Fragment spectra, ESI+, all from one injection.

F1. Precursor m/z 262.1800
86.029=2.0
117.062=2.9
121.099=1.9
130.075=2.5
147.080=3.1 <C10H11O+>
166.910=1.8
173.080=4.4
185.136=1.9
188.115=1.9
214.120=5.6
218.111=2.3
221.201=2.2
228.141=2.1
229.148=34.9
230.144=2.0
244.168=39.7 <C16H22NO+ (H2O lost)>
245.173=5.9
262.181=100.0 <C16H24NO2+ (precursor)>
Best ion formula, uncertain: C16H24NO2+. This scan alone may not settle the call. tR 4.3 min.

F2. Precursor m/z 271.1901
79.056=11.0
81.072=16.3
85.100=8.9 <C6H13+>
95.086=100.0 <C7H11+>
99.078=7.4
100.079=23.9
105.044=7.8
109.101=32.7 <C8H13+>
113.091=7.2
114.096=7.8
118.087=7.4
126.034=7.6
151.149=38.9 <C11H19+>
153.132=7.4
188.122=11.6
247.144=11.0
254.247=38.9
255.242=12.5
Likely formula C15H26O4 ([M+H]+, ion C15H27O4+). This scan alone may not settle the call. tR 4.3 min.

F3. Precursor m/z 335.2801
83.086=9.2 <C6H11+>
84.874=7.3
85.101=32.0 <C6H13+>
88.961=6.1
89.060=95.4
99.120=6.5
107.085=7.7 <C8H11+>
114.979=7.3
115.079=6.9
133.086=100.0
177.109=6.7
189.146=7.1
195.123=61.3 <C8H19O5+>
196.127=11.5
221.199=9.2
236.196=7.5
275.200=6.9
326.749=8.2
[M+H]+ of C18H38O5; a weak lead is 2-[2-[2-(2-decoxyethoxy)ethoxy]ethoxy]ethanol, CCCCCCCCCCOCCOCCOCCOCCO or something close to it. Likely class: Organooxygen compounds. tR 4.3 min.
Possible structures for C18H38O5 [M+H]+ (probability): 2-[2-[2-(2-decoxyethoxy)ethoxy]ethoxy]ethanol, CCCCCCCCCCOCCOCCOCCOCCO 0.53 | 2-[2-[2-[2-(3-methylnonoxy)ethoxy]ethoxy]ethoxy]ethanol, CCCCCCC(C)CCOCCOCCOCCOCCO 0.06 | 2-[2-[2-[2-(2-methylnonoxy)ethoxy]ethoxy]ethoxy]ethanol, CCCCCCCC(C)COCCOCCOCCOCCO 0.03 | none of these 0.38

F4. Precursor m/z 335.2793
85.105=27.5
89.060=100.0
90.065=13.5
95.086=9.6 <C7H11+>
107.069=10.5 <C4H11O3+>
119.088=9.9
133.086=75.5
134.088=17.1
135.119=13.8
141.164=28.7 <C10H21+>
151.095=19.0
177.114=15.7
195.124=70.8 <C8H19O5+>
241.167=9.6
273.243=10.5 <C16H33O3+ (C2H6O2 lost)>
276.201=10.7
310.117=14.6
335.284=25.3 <C18H39O5+ (precursor)>
[M+H]+ of C18H38O5; a weak lead is 2-[2-[2-(2-decoxyethoxy)ethoxy]ethoxy]ethanol, CCCCCCCCCCOCCOCCOCCOCCO or something close to it. tR 4.4 min.
Possible structures for C18H38O5 [M+H]+ (probability): 2-[2-[2-(2-decoxyethoxy)ethoxy]ethoxy]ethanol, CCCCCCCCCCOCCOCCOCCOCCO 0.52 | 2-[2-[2-[2-(3-methylnonoxy)ethoxy]ethoxy]ethoxy]ethanol, CCCCCCC(C)CCOCCOCCOCCOCCO 0.06 | 2-[2-[2-[2-(2-methylnonoxy)ethoxy]ethoxy]ethoxy]ethanol, CCCCCCCC(C)COCCOCCOCCOCCO 0.03 | none of these 0.39

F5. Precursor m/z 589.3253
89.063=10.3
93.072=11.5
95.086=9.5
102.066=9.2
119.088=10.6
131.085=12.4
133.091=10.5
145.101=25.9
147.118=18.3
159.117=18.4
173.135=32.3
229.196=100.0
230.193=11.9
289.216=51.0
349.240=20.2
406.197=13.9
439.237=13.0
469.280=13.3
By mass alone: 95.086 C7H11+, 93.072 C7H9+. No confident formula. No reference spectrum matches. tR 4.4 min.

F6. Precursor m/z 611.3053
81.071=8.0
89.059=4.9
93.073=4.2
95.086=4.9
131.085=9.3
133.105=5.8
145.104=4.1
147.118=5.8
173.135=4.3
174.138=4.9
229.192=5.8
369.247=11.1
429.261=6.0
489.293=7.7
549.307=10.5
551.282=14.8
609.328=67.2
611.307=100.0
Mass differences fit C2H4O2 to 551.282. By mass alone: 89.059 C4H9O2+, 81.071 C6H9+. No confident formula. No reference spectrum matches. tR 4.4 min.

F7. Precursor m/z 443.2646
79.055=7.7 <C6H7+>
85.065=6.6 <C5H9O+>
91.053=14.2 <C7H7+>
93.070=10.0 <C7H9+>
95.085=5.1 <C7H11+>
105.071=9.8 <C8H9+>
107.087=5.1 <C8H11+>
119.086=16.8 <C9H11+>
121.101=6.3 <C9H13+>
133.104=8.7
135.117=4.9 <C10H15+>
147.117=25.2 <C11H15+>
161.132=11.0 <C12H17+>
203.180=100.0 <C15H23+>
204.184=11.1
215.179=5.7 <C16H23+>
249.189=5.2
263.203=7.0 <C17H27O2+>
Best ion formula, uncertain: C23H39O8+. tR 4.4 min.
Possible structures for C23H38O8 [M+H]+ (probability): Cochliobolin E, CC(=O)OCC1C2C(COC3OC(CO)C(O)C(O)C3O)=C(C)C1(C)CCC2C(C)C 0.11 | none of these 0.89

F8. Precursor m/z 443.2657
91.057=10.7
93.071=6.0 <C7H9+>
95.085=4.1 <C7H11+>
107.086=8.3 <C8H11+>
109.099=3.8
117.089=7.2
119.087=14.3 <C9H11+>
121.105=7.9
123.115=4.6 <C9H15+>
133.100=11.0 <C10H13+>
135.118=5.0 <C10H15+>
147.115=13.1
161.131=9.5 <C12H17+>
203.180=100.0 <C15H23+>
204.182=14.6
221.188=4.6 <C15H25O+>
394.271=4.4
441.299=7.9
Best ion formula, uncertain: C23H39O8+. tR 4.4 min.
Possible structures for C23H38O8 [M+H]+ (probability): Cochliobolin E, CC(=O)OCC1C2C(COC3OC(CO)C(O)C(O)C3O)=C(C)C1(C)CCC2C(C)C 0.11 | none of these 0.89

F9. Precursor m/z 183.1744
81.071=37.6 <C6H9+>
83.086=9.3 <C6H11+>
93.070=12.4 <C7H9+ (C5H14O lost)>
95.085=100.0 <C7H11+ (C5H12O lost)>
96.090=6.0
97.100=19.4 <C7H13+ (C5H10O lost)>
101.071=5.2
106.049=4.7
107.085=5.0
109.100=7.5 <C8H13+ (C4H10O lost)>
123.116=19.9 <C9H15+ (C3H8O lost)>
124.121=4.6
140.949=5.5
141.024=4.7
151.027=4.1
161.013=4.1
165.159=6.2
173.039=4.1
Likely formula C12H22O ([M+H]+, ion C12H23O+). tR 4.5 min.
Possible structures for C12H22O [M+H]+ (probability): Cyclododecanone, O=C1CCCCCCCCCCC1 0.06 | dodec-8-enal, CCCC=CCCCCCCC=O 0.04 | none of these 0.90

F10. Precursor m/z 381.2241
85.104=2.2
97.105=2.4
135.113=2.0
159.116=2.2
219.212=2.5 <C16H27+>
237.135=2.3 <C10H21O6+>
237.812=2.4
261.180=4.8 <C15H26NaO2+>
284.272=2.0
311.147=2.1 <C14H24NaO6+ (C5H10 lost)>
317.225=2.0
319.214=2.8 <C16H31O6+ (C3H3Na lost)>
321.203=23.8 <C17H30NaO4+ (C2H4O2 lost)>
322.205=3.0
324.292=2.2
379.210=6.0
379.250=7.5
381.224=100.0 <C19H34NaO6+ (precursor)>
Likely formula C19H34O6 ([M+Na]+, ion C19H34NaO6+). This scan alone may not settle the call. tR 4.5 min.

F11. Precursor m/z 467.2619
82.077=1.2
93.071=1.2 <C7H9+>
95.088=2.5
107.086=3.5 <C8H11+>
109.099=2.6
121.102=1.2 <C9H13+>
123.118=1.4 <C9H15+>
135.120=1.8
155.107=1.3 <C9H15O2+>
311.148=1.4
323.254=1.6 <C18H36NaO3+>
347.210=3.5 <C17H31O7+>
348.228=1.2
353.158=1.3 <C16H26NaO7+>
407.241=16.7 <C21H36NaO6+ (C2H4O2 lost)>
408.241=1.8
465.283=8.3
467.261=100.0 <C23H40NaO8+ (precursor)>
Best ion formula, uncertain: C23H40NaO8+. tR 4.5 min.

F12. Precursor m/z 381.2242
95.085=7.7
100.073=3.6
105.069=3.6
107.085=4.6
135.121=3.6
147.114=3.3
165.070=3.4 <C13H9+>
208.115=3.6
256.181=3.6
259.203=3.4 <C16H28NaO+>
261.186=4.0
263.240=3.1 <C18H31O+>
267.267=3.4
321.205=30.1 <C17H30NaO4+ (C2H4O2 lost)>
363.291=3.1
379.186=4.5
379.243=6.8
381.224=100.0 <C19H34NaO6+ (precursor)>
Likely formula C19H34O6 ([M+Na]+, ion C19H34NaO6+). This scan alone may not settle the call. tR 4.6 min.

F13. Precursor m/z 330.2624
76.040=100.0 <C2H6NO2+>
79.055=9.4 <C6H7+>
93.067=13.4
95.085=5.4 <C7H11+>
97.062=6.5
97.102=18.5 <C7H13+>
107.085=10.7 <C8H11+>
121.099=8.5
149.129=15.0
189.161=6.6
202.163=5.5
219.209=8.1 <C16H27+>
237.218=17.8
266.242=5.9
312.251=53.0 <C18H34NO3+ (H2O lost)>
313.055=6.5
313.256=16.2
330.266=5.9 <C18H36NO4+ (precursor)>
[M+H]+ of C18H35NO4; a weak lead is 3-hydroxyhexadecanoyl glycine, CCCCCCCCCCCCCC(O)CC(=O)NCC(=O)O or something close to it. This scan alone may not settle the call. tR 4.7 min.
Possible structures for C18H35NO4 [M+H]+ (probability): 3-hydroxyhexadecanoyl glycine, CCCCCCCCCCCCCC(O)CC(=O)NCC(=O)O 0.19 | none of these 0.81

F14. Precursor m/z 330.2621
76.040=100.0 <C2H6NO2+>
85.066=10.2 <C5H9O+>
93.069=9.6 <C7H9+>
95.086=9.6 <C7H11+>
97.065=9.6 <C6H9O+>
97.097=9.9
110.103=10.7
121.099=21.7
124.079=13.9
125.007=13.4
145.102=13.9 <C11H13+>
151.145=14.7
191.183=13.1
219.209=34.9 <C16H27+>
237.221=15.6 <C16H29O+ (C2H7NO3 lost)>
286.037=11.8
312.251=34.1 <C18H34NO3+ (H2O lost)>
313.262=9.9
[M+H]+ of C18H35NO4; a weak lead is 3-hydroxyhexadecanoyl glycine, CCCCCCCCCCCCCC(O)CC(=O)NCC(=O)O or something close to it. tR 4.7 min.
Possible structures for C18H35NO4 [M+H]+ (probability): 3-hydroxyhexadecanoyl glycine, CCCCCCCCCCCCCC(O)CC(=O)NCC(=O)O 0.22 | none of these 0.78

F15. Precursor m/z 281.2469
83.086=57.4 <C6H11+>
93.070=22.0 <C7H9+>
95.086=61.5 <C7H11+>
97.101=64.8 <C7H13+>
109.101=16.7 <C8H13+>
123.117=26.5 <C9H15+>
125.127=20.4
133.105=22.6
135.113=19.8
137.095=18.5 <C9H13O+>
137.135=18.5
149.131=17.1
151.146=23.2
179.142=21.4 <C12H19O+>
179.183=22.4
245.223=54.7
246.229=20.0
263.234=100.0 <C18H31O+ (H2O lost)>
Likely formula C18H32O2 ([M+H]+, ion C18H33O2+). tR 4.8 min.

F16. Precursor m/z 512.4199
85.102=10.4 <C6H13+>
89.061=100.0 <C4H9O2+>
113.135=7.2
117.091=7.6 <C6H13O2+>
133.087=86.0 <C6H13O3+>
134.093=8.3
169.195=14.1 <C12H25+>
177.113=54.1 <C8H17O4+>
213.222=17.2 <C14H29O+>
221.142=11.3
239.146=6.4
257.249=29.6 <C16H33O2+>
283.179=9.0
301.277=12.2
327.203=28.1 <C14H31O8+>
495.393=73.9 <C26H55O8+ (NH3 lost)>
496.396=15.6
512.426=15.7
[M+NH4]+ of C26H54O8; a weak lead is Dodecylheptaglycol, CCCCCCCCCCCCOCCOCCOCCOCCOCCOCCOCCO or something close to it. tR 5.0 min.
Possible structures for C26H54O8 [M+NH4]+ (probability): Dodecylheptaglycol, CCCCCCCCCCCCOCCOCCOCCOCCOCCOCCOCCO 0.57 | none of these 0.43

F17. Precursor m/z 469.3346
89.061=5.0
119.086=2.4 <C9H11+>
121.102=2.4 <C9H13+>
133.086=4.8
149.098=3.6 <C10H13O+>
173.133=1.8 <C13H17+>
175.149=1.9 <C13H19+>
177.114=2.2
189.165=3.4 <C14H21+>
217.160=2.0 <C15H21O+>
235.170=3.7 <C15H23O2+>
271.208=1.8 <C19H27O+>
283.176=2.6
317.212=2.7 <C20H29O3+>
423.329=2.7 <C29H43O2+ (CH2O2 lost)>
451.368=4.1
467.265=3.4
469.334=100.0 <C30H45O4+ (precursor)>
Best ion formula, uncertain: C30H45O4+. tR 5.0 min.

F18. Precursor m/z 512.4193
85.102=14.8 <C6H13+>
89.061=100.0 <C4H9O2+>
113.134=9.2 <C8H17+>
117.091=10.2 <C6H13O2+>
133.087=89.8 <C6H13O3+>
134.091=11.8
169.196=32.0 <C12H25+>
177.113=46.5 <C8H17O4+>
221.139=11.4 <C10H21O5+>
257.248=33.1 <C16H33O2+>
283.178=15.0 <C12H27O7+>
301.277=22.7
327.203=31.0 <C14H31O8+>
451.361=10.6 <C24H51O7+ (C2H7NO lost)>
469.333=16.2
495.394=84.9 <C26H55O8+ (NH3 lost)>
496.397=15.4
512.416=26.9 <C26H58NO8+ (precursor)>
[M+NH4]+ of C26H54O8; a weak lead is Dodecylheptaglycol, CCCCCCCCCCCCOCCOCCOCCOCCOCCOCCOCCO or something close to it. tR 5.1 min.
Possible structures for C26H54O8 [M+NH4]+ (probability): Dodecylheptaglycol, CCCCCCCCCCCCOCCOCCOCCOCCOCCOCCOCCO 0.56 | none of these 0.44

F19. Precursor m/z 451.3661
85.102=24.0 <C6H13+>
87.044=6.3 <C4H7O2+>
89.061=100.0
99.118=20.3 <C7H15+>
107.073=10.1
113.134=19.4 <C8H17+>
117.089=7.8
121.104=6.3
131.084=5.6 <C10H11+>
133.088=91.9
151.073=5.7
177.113=20.8
178.120=5.4
195.124=9.8 <C8H19O5+>
213.221=6.1 <C14H29O+>
257.247=11.2 <C16H33O2+>
283.179=19.3
451.363=10.8 <C24H51O7+ (precursor)>
[M+H]+ of C24H50O7; a weak lead is Hexaethylene glycol monododecyl ether, CCCCCCCCCCCCOCCOCCOCCOCCOCCOCCO or something close to it. tR 5.1 min.
Possible structures for C24H50O7 [M+H]+ (probability): Hexaethylene glycol monododecyl ether, CCCCCCCCCCCCOCCOCCOCCOCCOCCOCCO 0.54 | none of these 0.46

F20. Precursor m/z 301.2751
79.054=20.8 <C6H7+>
81.071=28.1 <C6H9+>
83.086=47.8 <C6H11+>
85.102=18.9 <C6H13+>
95.089=31.6
97.067=44.9 <C6H9O+>
97.102=46.5 <C7H13+>
107.086=19.7 <C8H11+>
121.104=26.2
135.118=32.4 <C10H15+>
139.110=28.9 <C9H15O+>
149.133=27.3 <C11H17+>
153.127=35.4 <C10H17O+>
195.177=22.2
240.229=100.0
247.243=76.8 <C18H31+ (3 H2O lost)>
258.244=50.5
265.252=52.7 <C18H33O+ (2 H2O lost)>
Best ion formula, uncertain: C18H37O3+. Another ion of the same compound would help confirm this. tR 5.2 min.

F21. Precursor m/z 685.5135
85.102=16.2 <C6H13+>
87.046=9.3 <C4H7O2+>
89.061=100.0 <C4H9O2+>
90.064=5.8
99.117=6.7 <C7H15+>
117.092=10.9 <C6H13O2+>
127.150=7.1 <C9H19+>
131.071=5.4 <C6H11O3+>
133.086=85.9 <C6H13O3+>
134.090=5.2
177.113=43.8 <C8H17O4+>
183.211=16.9 <C13H27+>
221.140=16.5 <C10H21O5+>
227.236=7.5 <C15H31O+>
271.265=16.3 <C17H35O2+>
315.290=11.6 <C19H39O3+>
503.308=6.3 <C22H47O12+>
685.511=12.5 <C35H73O12+ (precursor)>
[M+H]+ of C35H72O12; a weak lead is CCCCCCCCCCCCCOCCOCCOCCOCCOCCOCCOCCOCCOCCOCCOCCO or something close to it. tR 5.2 min.
Possible structures for C35H72O12 [M+H]+ (probability): CCCCCCCCCCCCCOCCOCCOCCOCCOCCOCCOCCOCCOCCOCCOCCO 0.37 | CC(C)CCCCCCCCCCOCCOCCOCCOCCOCCOCCOCCOCCOCCOCCOCCO 0.04 | none of these 0.59

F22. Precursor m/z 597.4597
81.070=3.9
83.087=3.9
85.102=3.6
89.060=20.1 <C4H9O2+>
95.086=4.2 <C7H11+>
97.101=3.8
111.117=3.3
123.117=5.8 <C9H15+>
133.086=19.4 <C6H13O3+>
141.127=12.8 <C9H17O+>
177.112=7.4 <C8H17O4+>
183.212=3.5
253.253=4.2 <C17H33O+>
255.232=3.3
263.237=5.0 <C18H31O+>
281.248=6.2 <C18H33O2+>
299.259=100.0 <C18H35O3+>
300.261=15.9
Best ion formula, uncertain: C31H65O10+. This scan alone may not settle the call. tR 5.3 min.
Possible structures for C31H64O10 [M+H]+ (probability): CCCCCCCCCCCCCOCCOCCOCCOCCOCCOCCOCCOCCOCCO 0.22 | CCCCCCCCCCC(C)COCCOCCOCCOCCOCCOCCOCCOCCOCCO 0.03 | none of these 0.75

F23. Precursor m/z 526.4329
85.102=16.5 <C6H13+>
89.061=100.0
97.102=7.9 <C7H13+>
99.118=6.1 <C7H15+>
133.086=86.3
177.113=48.2
178.114=7.0
183.211=14.2 <C13H27+>
221.137=12.5
227.237=7.2 <C15H31O+>
239.148=7.1 <C10H23O6+>
271.264=22.7 <C17H35O2+>
283.176=15.1 <C12H27O7+>
315.290=13.6
327.202=38.0 <C14H31O8+>
509.406=80.3 <C27H57O8+ (NH3 lost)>
510.408=16.4
526.432=12.2 <C27H60NO8+ (precursor)>
Likely formula C27H56O8 ([M+NH4]+, ion C27H60NO8+). tR 5.4 min.
Possible structures for C27H56O8 [M+NH4]+ (probability): CCCCCCCCCCCCCOCCOCCOCCOCCOCCOCCOCCO 0.23 | CC(C)CCCCCCCCCCOCCOCCOCCOCCOCCOCCOCCO 0.16 | none of these 0.61

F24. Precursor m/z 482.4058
80.055=9.4
85.102=10.9 <C6H13+>
87.043=7.5 <C4H7O2+>
89.061=100.0
113.133=7.8 <C8H17+>
125.133=7.4 <C9H17+>
127.147=7.6 <C9H19+>
133.086=87.9
177.112=31.0
183.211=10.5 <C13H27+>
227.237=8.2 <C15H31O+>
239.150=6.3 <C10H23O6+>
271.262=19.2
283.175=42.6 <C12H27O7+>
315.289=9.3
465.379=65.2 <C25H53O7+ (NH3 lost)>
466.383=12.5
482.409=7.6 <C25H56NO7+ (precursor)>
Likely formula C25H52O7 ([M+NH4]+, ion C25H56NO7+). Likely class: Organooxygen compounds. This scan alone may not settle the call. tR 5.4 min.
Possible structures for C25H52O7 [M+NH4]+ (probability): CCCCCCCCCCCCCOCCOCCOCCOCCOCCOCCO 0.30 | CC(C)CCCCCCCCCCOCCOCCOCCOCCOCCOCCO 0.08 | none of these 0.62

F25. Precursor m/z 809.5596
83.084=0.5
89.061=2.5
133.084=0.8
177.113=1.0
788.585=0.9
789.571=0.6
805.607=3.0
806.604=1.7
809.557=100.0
Best ion formula, uncertain: C40H82NaO14+. Another ion of the same compound would help confirm this. tR 5.6 min.

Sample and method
Sample origin: Homo sapiens
MS platform: maXis
Preparation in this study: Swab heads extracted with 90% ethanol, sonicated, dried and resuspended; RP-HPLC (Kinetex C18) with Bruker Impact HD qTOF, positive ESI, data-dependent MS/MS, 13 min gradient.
Method: RP C18 LC-MS/MS positive, maXis qTOF
Material: feces (swab extract)
Extract: 90% ethanol
Title: AMG 500 antibiotics 09222016
